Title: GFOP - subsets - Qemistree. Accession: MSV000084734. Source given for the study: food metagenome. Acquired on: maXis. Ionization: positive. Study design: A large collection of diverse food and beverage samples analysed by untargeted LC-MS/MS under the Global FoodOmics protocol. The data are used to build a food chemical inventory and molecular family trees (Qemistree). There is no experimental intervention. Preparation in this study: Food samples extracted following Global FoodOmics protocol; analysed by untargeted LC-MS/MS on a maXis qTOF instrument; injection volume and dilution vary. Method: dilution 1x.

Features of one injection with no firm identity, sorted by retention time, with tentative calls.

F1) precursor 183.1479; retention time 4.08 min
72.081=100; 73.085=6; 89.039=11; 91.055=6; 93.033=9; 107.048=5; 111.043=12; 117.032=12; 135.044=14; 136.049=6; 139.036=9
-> Tentative composition C10H19N2O+. A better scan would help confirm this. Estimated probability 0.86.
Fragment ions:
m/z 72.081 C4H10N+
m/z 89.039 C7H5+
m/z 91.055 C7H7+
m/z 93.033 C6H5O+

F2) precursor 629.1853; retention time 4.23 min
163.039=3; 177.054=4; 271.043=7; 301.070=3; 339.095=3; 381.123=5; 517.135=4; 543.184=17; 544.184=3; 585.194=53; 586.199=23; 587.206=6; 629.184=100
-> C29H34NaO14+; most likely C29H34O14 as [M+Na]+. No structure assigned. Estimated probability 0.89.
Fragment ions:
m/z 163.039 C9H7O3+
m/z 177.054 C10H9O3+
m/z 271.043 C11H11O8+
m/z 301.070 C16H13O6+
m/z 339.095 C21H16NaO3+
m/z 381.123 C11H25O14+
m/z 517.135 C25H25O12+
m/z 585.194 C28H34NaO12+
m/z 629.184 precursor

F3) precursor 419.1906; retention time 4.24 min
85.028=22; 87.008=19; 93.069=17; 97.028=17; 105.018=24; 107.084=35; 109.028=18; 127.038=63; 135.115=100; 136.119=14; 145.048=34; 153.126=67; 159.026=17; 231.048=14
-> C19H31O10+; most likely C19H30O10 as [M+H]+. No structure assigned. Estimated probability 0.74.
Fragment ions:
m/z 85.028 C4H5O2+
m/z 87.008 C3H3O3+
m/z 93.069 C7H9+
m/z 97.028 C5H5O2+
m/z 105.018 C3H5O4+
m/z 107.084 C8H11+
m/z 109.028 C6H5O2+
m/z 127.038 C6H7O3+
m/z 135.115 C10H15+
m/z 145.048 C6H9O4+
m/z 153.126 C10H17O+
m/z 231.048 C9H11O7+
Ranked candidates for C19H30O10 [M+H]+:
13% CC(C)C1=CC(OC2OC(COC(=O)CC(=O)O)C(O)C(O)C2O)C(C)(O)CC1
5% CC(C)C1=C(OC2OC(COC(=O)CC(=O)O)C(O)C(O)C2O)CC(C)(O)CC1
82% other

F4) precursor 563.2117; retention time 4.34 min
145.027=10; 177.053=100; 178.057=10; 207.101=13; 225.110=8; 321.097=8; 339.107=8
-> Tentative composition C28H35O12+. Estimated probability 0.82.
Fragment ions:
m/z 145.027 C9H5O2+
m/z 177.053 C10H9O3+
m/z 207.101 C12H15O3+
m/z 225.110 C12H17O4+
m/z 321.097 C16H17O7+
m/z 339.107 C16H19O8+

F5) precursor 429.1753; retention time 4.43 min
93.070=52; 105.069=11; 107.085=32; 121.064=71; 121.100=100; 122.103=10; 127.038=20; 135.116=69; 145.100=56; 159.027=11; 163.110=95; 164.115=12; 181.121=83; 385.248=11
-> C20H29O10+; most likely C20H28O10 as [M+H]+. No structure assigned. Estimated probability 0.87.
Fragment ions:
m/z 93.070 C7H9+
m/z 105.069 C8H9+
m/z 107.085 C8H11+
m/z 121.064 C8H9O+
m/z 121.100 C9H13+
m/z 127.038 C6H7O3+
m/z 135.116 C10H15+
m/z 145.100 C11H13+
m/z 159.027 C6H7O5+
m/z 163.110 C11H15O+
m/z 181.121 C11H17O2+

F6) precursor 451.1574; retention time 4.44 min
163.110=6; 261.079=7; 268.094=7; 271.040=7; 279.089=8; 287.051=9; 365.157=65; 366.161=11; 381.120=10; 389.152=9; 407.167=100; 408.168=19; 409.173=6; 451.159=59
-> Mass differences fit CO2 to 407.167, C3H2O3 to 365.157. No confident formula. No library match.

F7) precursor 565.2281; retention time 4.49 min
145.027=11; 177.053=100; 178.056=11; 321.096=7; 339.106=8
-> C28H37O12+; most likely C28H36O12 as [M+H]+. No structure assigned. Estimated probability 0.81.
Fragment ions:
m/z 145.027 C9H5O2+
m/z 177.053 C10H9O3+
m/z 321.096 C16H17O7+
m/z 339.106 C16H19O8+
Ranked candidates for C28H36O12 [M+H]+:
48% COc1cc(C=CC(=O)OCC2OC(OCCC=CCC3C(=O)CCC3CC(=O)O)C(O)C(O)C2O)ccc1O
52% other

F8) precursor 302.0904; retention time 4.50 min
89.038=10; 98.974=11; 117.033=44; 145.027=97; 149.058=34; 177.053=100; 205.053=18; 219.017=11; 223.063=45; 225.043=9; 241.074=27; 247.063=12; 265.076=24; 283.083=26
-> Low-mass fragments fit 89.038 C7H5+. No confident formula. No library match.

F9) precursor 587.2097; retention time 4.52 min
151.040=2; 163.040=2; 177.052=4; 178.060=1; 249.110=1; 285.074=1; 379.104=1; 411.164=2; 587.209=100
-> C28H36NaO12+; most likely C28H36O12 as [M+Na]+. No structure assigned. This ion alone may not settle the call. Estimated probability 0.76.
Fragment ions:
m/z 285.074 C16H13O5+
m/z 411.164 C20H27O9+
m/z 587.209 precursor

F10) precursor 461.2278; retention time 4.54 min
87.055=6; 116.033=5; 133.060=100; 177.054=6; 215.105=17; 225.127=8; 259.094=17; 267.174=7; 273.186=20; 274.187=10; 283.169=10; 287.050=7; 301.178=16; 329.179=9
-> Low-mass fragments fit 116.033 C4H6NO3+, 87.055 C3H7N2O+. No confident formula. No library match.

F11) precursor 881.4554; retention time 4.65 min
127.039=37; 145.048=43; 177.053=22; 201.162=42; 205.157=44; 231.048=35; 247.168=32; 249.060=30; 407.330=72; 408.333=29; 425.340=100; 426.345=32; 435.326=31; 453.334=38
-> Tentative composition C45H69O17+. Estimated probability 0.81.
Fragment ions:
m/z 127.039 C6H7O3+
m/z 145.048 C6H9O4+
m/z 177.053 C10H9O3+
m/z 201.162 C15H21+
m/z 205.157 C14H21O+
m/z 231.048 C9H11O7+
m/z 247.168 C16H23O2+
m/z 249.060 C9H13O8+
m/z 425.340 C29H45O2+
m/z 453.334 C30H45O3+

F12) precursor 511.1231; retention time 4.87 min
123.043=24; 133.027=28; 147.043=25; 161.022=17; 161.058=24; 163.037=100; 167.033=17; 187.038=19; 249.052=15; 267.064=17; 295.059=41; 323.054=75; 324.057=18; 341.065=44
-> C26H23O11+; most likely C26H22O11 as [M+H]+. No structure assigned. Estimated probability 0.76.
Fragment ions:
m/z 123.043 C7H7O2+
m/z 133.027 C8H5O2+
m/z 147.043 C9H7O2+
m/z 161.022 C9H5O3+
m/z 161.058 C10H9O2+
m/z 163.037 C9H7O3+
m/z 167.033 C8H7O4+
m/z 187.038 C11H7O3+
m/z 249.052 C16H9O3+
m/z 267.064 C16H11O4+
m/z 295.059 C17H11O5+
m/z 323.054 C18H11O6+
m/z 341.065 C18H13O7+

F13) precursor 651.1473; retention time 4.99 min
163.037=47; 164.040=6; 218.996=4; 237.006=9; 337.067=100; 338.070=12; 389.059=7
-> C34H28NaO12+; most likely C17H14O6 as [2M+Na]+. No structure assigned. This ion alone may not settle the call. Estimated probability 0.72.
Fragment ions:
m/z 218.996 C3H7O11+
m/z 237.006 C3H9O12+
m/z 389.059 C20H14NaO7+

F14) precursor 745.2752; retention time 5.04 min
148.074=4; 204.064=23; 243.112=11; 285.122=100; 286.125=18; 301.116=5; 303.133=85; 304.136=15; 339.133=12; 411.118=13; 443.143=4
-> C38H41N4O12+; most likely C38H40N4O12 as [M+H]+. No structure assigned. Likely class: Tetrapyrroles and derivatives. Estimated probability 0.81.
Fragment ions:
m/z 148.074 C9H10NO+
m/z 204.064 C11H10NO3+
m/z 243.112 C14H15N2O2+
m/z 285.122 C16H17N2O3+
m/z 301.116 C16H17N2O4+
Ranked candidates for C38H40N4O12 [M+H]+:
19% COC(=O)C1C(=O)c2c([nH]c(Cc3[nH]c(C=O)c(C)c3CCOC(=O)CC(=O)O)c2C)C1c1[nH]c(C=C2NC(=O)C(C3CO3)=C2C)c(C)c1CCC(=O)O (in silico)
81% other

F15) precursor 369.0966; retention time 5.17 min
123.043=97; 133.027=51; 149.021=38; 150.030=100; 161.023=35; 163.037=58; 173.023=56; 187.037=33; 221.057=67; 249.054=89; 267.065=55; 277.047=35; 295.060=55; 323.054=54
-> Tentative composition C20H17O7+. A better scan would help confirm this. Estimated probability 0.57.
Fragment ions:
m/z 123.043 C7H7O2+
m/z 133.027 C8H5O2+
m/z 161.023 C9H5O3+
m/z 163.037 C9H7O3+
m/z 187.037 C11H7O3+
m/z 221.057 C15H9O2+
m/z 249.054 C16H9O3+
m/z 267.065 C16H11O4+
m/z 277.047 C17H9O4+
m/z 295.060 C17H11O5+
m/z 323.054 C18H11O6+

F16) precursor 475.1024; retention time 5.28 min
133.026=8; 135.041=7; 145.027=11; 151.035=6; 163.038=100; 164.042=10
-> Tentative composition C26H19O9+. Estimated probability 0.75.
Fragment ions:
m/z 133.026 C8H5O2+
m/z 145.027 C9H5O2+
m/z 163.038 C9H7O3+

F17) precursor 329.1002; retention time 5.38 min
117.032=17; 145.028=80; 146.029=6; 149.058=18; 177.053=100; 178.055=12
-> C18H17O6+; most likely C18H16O6 as [M+H]+. No structure assigned. Estimated probability 0.84.
Fragment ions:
m/z 117.032 C8H5O+
m/z 145.028 C9H5O2+
m/z 149.058 C9H9O2+
m/z 177.053 C10H9O3+

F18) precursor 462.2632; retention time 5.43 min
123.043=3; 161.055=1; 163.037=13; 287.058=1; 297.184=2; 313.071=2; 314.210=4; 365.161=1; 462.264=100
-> Candidate ion formulas, none certain: C29H36NO4+ (score 0.41, explains 73%). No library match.

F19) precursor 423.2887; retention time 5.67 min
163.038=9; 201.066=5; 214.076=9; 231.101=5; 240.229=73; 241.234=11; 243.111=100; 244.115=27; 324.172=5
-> Tentative composition C20H43N2O5S+. This ion alone may not settle the call.

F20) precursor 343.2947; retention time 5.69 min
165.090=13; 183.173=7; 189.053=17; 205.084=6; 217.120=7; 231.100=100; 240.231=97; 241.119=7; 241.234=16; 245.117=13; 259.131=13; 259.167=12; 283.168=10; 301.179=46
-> Tentative composition C19H39N2O3+. Some main peaks are unassigned, so the spectrum may be mixed.

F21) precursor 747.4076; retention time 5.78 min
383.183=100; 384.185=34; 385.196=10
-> Candidate ion formulas, none certain: C44H59O10+ (score 0.14, explains 100%). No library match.

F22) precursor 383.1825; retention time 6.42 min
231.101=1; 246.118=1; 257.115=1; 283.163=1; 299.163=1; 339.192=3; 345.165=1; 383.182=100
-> C21H28NaO5+; most likely C21H28O5 as [M+Na]+. No structure assigned. Likely class: Coumarins and derivatives. A better scan would help confirm this. Estimated probability 0.86.
Fragment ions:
m/z 231.101 C14H15O3+
m/z 283.163 C17H24NaO2+
m/z 299.163 C19H23O3+
m/z 339.192 C20H28NaO3+
m/z 383.182 precursor
Ranked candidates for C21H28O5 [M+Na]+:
36% 7'-O-Ethylmarmi, CCOC(C)(C)C(O)CCC(C)=CCOc1ccc2ccc(=O)oc2c1
3% CCOC(CCC(C)=CCOc1ccc2ccc(=O)oc2c1)C(C)(C)O (in silico)
61% other

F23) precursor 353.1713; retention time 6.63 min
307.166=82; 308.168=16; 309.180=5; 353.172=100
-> C20H26NaO4+; most likely C20H26O4 as [M+Na]+. No structure assigned. Estimated probability 0.79.
Fragment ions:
m/z 307.166 C19H24NaO2+
m/z 309.180 C19H26NaO2+
m/z 353.172 precursor

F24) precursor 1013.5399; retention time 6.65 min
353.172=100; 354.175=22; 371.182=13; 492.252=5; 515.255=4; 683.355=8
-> A weak lead: LPG 18:3, C24H43O9P, [2M+H]+. This ion alone may not settle the call. Estimated probability 0.52.

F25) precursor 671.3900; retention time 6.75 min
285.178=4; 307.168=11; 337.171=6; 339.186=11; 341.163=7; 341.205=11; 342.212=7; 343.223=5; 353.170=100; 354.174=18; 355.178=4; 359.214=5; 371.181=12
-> Candidate ion formulas, none certain: C35H60O10P+ (score 0.08, explains 100%). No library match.

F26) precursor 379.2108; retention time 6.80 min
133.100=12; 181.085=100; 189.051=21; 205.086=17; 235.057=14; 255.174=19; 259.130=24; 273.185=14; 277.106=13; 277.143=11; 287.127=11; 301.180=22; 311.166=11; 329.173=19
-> Tentative composition C21H31O6+. Estimated probability 0.54.
Fragment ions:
m/z 133.100 C10H13+
m/z 181.085 C10H13O3+
m/z 235.057 C12H11O5+
m/z 255.174 C18H23O+
m/z 259.130 C16H19O3+
m/z 273.185 C18H25O2+
m/z 277.106 C15H17O5+
m/z 277.143 C16H21O4+
m/z 301.180 C19H25O3+
m/z 329.173 C20H25O4+

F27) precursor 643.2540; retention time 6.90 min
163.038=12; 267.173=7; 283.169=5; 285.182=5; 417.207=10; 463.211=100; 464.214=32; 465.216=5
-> Candidate ion formulas, none certain: C30H43O15+ (score 0.28, explains 94%); C37H39O10+ (score 0.08, explains 94%). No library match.

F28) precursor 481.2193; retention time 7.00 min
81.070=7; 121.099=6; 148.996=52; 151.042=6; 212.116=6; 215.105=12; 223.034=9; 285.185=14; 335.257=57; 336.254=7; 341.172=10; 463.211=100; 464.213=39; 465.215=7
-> Candidate ion formulas, none certain: C24H34KN4O4+ (score 0.88, explains 93%). The first would be C24H34N4O4 as [M+K]+. If C24H34KN4O4+: main product ions: 463.211 C24H32KN4O3+, 285.185 C19H25O2+, 215.105 C14H15O2+, 121.099 C9H13+, 81.070 C6H9+. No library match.

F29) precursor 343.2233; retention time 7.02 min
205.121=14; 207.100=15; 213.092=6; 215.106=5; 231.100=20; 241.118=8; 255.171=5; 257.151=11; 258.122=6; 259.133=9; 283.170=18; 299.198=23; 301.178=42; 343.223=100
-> Mass differences fit C3H6 to 301.178. Candidate ion formulas, none certain: C22H31O3+ (score 0.36, explains 81%). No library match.
